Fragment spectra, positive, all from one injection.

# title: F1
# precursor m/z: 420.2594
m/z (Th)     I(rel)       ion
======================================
69.0335      10           C4H5O+
74.0965      4
97.0651      7            C6H9O+
99.0443      10           C5H7O2+
105.0701     3
111.0443     4
113.0599     5            C6H9O2+
119.0492     100          C8H7O+
123.0806     3
129.0546     8            C6H9O3+
137.0595     8            C8H9O2+
147.0652     11           C6H11O4+
265.1071     18
283.1176     13
Assignment: Likely formula C20H34O8 ([M+NH4]+, ion C20H38NO8+). A better scan would help confirm this. RT = 369 s

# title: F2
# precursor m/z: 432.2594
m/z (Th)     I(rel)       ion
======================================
74.0965      100
95.0857      8            C7H11+
97.0651      29           C6H9O+
99.0443      21           C5H7O2+
99.0807      6            C6H11O+
101.0601     10           C5H9O2+
109.0650     10           C7H9O+
111.0443     7            C6H7O2+
111.0807     13           C7H11O+
113.0599     22           C6H9O2+
115.0755     9            C6H11O2+
123.0805     16
130.1590     19
169.0858     6            C9H13O3+
Assignment: Ion formula probably C21H38NO8+. RT = 367 s

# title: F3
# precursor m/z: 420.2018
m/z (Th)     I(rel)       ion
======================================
69.0335      11           C4H5O+
74.0964      5
97.0651      12           C6H9O+
99.0443      15           C5H7O2+
101.0600     5            C5H9O2+
105.0701     4
113.0599     8            C6H9O2+
119.0493     100          C8H7O+
123.0805     5
129.0546     8            C6H9O3+
137.0596     9            C8H9O2+
147.0651     11           C6H11O4+
265.1070     17           C14H17O5+
283.1176     13           C14H19O6+
Assignment: Likely formula C22H26O7 ([M+NH4]+, ion C22H30NO7+). Likely class: Benzene and substituted derivatives. RT = 369 s

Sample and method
Organism listed for the study: Cyanobacteria
MS platform: Q Exactive
Study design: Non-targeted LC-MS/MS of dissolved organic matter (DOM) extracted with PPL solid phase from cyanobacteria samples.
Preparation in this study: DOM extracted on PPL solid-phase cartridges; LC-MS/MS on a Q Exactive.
Extract: PPL solid phase extraction
Material: dissolved organic matter PPL extract
Title: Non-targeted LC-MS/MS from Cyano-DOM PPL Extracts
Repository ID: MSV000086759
